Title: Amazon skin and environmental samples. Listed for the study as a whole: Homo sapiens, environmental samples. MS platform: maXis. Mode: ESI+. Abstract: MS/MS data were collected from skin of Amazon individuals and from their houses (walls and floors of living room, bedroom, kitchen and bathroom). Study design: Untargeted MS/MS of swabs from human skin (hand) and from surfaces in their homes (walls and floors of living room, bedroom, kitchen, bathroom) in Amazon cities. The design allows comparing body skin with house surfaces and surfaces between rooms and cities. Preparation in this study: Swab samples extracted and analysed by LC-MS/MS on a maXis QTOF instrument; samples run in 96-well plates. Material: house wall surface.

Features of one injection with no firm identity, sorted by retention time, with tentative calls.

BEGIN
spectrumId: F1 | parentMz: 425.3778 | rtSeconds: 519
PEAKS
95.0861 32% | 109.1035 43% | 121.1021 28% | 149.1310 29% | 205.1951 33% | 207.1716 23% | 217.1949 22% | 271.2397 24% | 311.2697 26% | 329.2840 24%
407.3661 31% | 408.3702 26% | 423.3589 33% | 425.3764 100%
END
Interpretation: The ion is C30H49O+.

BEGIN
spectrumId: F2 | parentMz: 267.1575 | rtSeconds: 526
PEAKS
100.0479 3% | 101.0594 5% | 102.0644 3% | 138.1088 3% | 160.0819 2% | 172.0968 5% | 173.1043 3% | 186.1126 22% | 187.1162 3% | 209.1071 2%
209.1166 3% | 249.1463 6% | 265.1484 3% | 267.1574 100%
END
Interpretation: Best ion formula, uncertain: C15H23O4+. This spectrum alone may not be enough to confirm it.

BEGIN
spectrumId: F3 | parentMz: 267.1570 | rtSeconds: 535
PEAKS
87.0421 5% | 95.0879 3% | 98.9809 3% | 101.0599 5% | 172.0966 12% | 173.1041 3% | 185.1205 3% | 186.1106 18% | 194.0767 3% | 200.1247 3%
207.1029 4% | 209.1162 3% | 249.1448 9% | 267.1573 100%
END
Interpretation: Best ion formula, uncertain: C13H24NaO4+. This spectrum alone may not be enough to confirm it.

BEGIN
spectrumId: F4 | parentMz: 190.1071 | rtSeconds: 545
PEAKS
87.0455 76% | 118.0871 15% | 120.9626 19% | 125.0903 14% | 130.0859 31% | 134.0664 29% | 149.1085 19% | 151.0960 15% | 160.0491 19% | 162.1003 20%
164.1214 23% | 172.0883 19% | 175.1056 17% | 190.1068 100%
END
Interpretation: Best ion formula, uncertain: C8H16NO4+.

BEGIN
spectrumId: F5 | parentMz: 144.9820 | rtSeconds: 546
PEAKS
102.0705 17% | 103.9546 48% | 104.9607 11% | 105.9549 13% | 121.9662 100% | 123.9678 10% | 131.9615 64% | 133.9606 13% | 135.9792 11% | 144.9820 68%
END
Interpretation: Likely iron adduct ion: FeC3H7NO2+. Estimated probability 0.95.

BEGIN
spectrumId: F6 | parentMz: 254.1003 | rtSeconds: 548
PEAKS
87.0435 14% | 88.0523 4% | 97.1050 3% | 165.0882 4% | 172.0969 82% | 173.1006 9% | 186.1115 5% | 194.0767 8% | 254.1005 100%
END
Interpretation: Tentatively 2-[acetyl(2-acetyloxyethyl)amino]ethyl acetate, CC(=O)OCCN(CCOC(C)=O)C(C)=O (C10H17NO5, [M+Na]+). Estimated probability 0.60.
Assigned peaks: 87.0435 C4H7O2+ loss of C6H10NNaO3; 165.0882 C8H14NaO2+ loss of C2H3NO3; 172.0969 C8H14NO3+ loss of C2H3NaO2; 186.1115 C9H16NO3+ loss of CHNaO2; 254.1005 precursor
Ranked candidates for C10H17NO5 [M+Na]+: 2-[acetyl(2-acetyloxyethyl)amino]ethyl acetate, CC(=O)OCCN(CCOC(C)=O)C(C)=O (60%); not listed (40%)

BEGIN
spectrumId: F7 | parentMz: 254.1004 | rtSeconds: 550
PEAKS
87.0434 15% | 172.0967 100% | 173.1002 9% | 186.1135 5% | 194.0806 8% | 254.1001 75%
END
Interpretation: Tentatively 2-[acetyl(2-acetyloxyethyl)amino]ethyl acetate, CC(=O)OCCN(CCOC(C)=O)C(C)=O (C10H17NO5, [M+Na]+). Estimated probability 0.61.
Assigned peaks: 87.0434 C4H7O2+ loss of C6H10NNaO3; 172.0967 C8H14NO3+ loss of C2H3NaO2; 186.1135 C9H16NO3+ loss of CHNaO2; 194.0806 C10H12NO3+ loss of H5NaO2; 254.1001 precursor
Ranked candidates for C10H17NO5 [M+Na]+: 2-[acetyl(2-acetyloxyethyl)amino]ethyl acetate, CC(=O)OCCN(CCOC(C)=O)C(C)=O (61%); not listed (39%)

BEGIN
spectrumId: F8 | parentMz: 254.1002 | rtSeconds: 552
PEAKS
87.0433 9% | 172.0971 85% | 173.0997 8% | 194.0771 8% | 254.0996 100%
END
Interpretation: Best ion formula, uncertain: C10H17NNaO5+. A better scan would help confirm this. Estimated probability 0.72.
Assigned peaks: 87.0433 C4H7O2+ loss of C6H10NNaO3; 172.0971 C8H14NO3+ loss of C2H3NaO2; 254.0996 precursor
Ranked candidates for C10H17NO5 [M+Na]+: 2-[acetyl(2-acetyloxyethyl)amino]ethyl acetate, CC(=O)OCCN(CCOC(C)=O)C(C)=O (25%); CC(=O)OC1CN2CCC(O)C2C(O)C1O (5%); (2-acetamido-3-acetyloxy-2-methylpropyl) acetate, CC(=O)NC(C)(COC(C)=O)COC(C)=O (3%); not listed (67%)
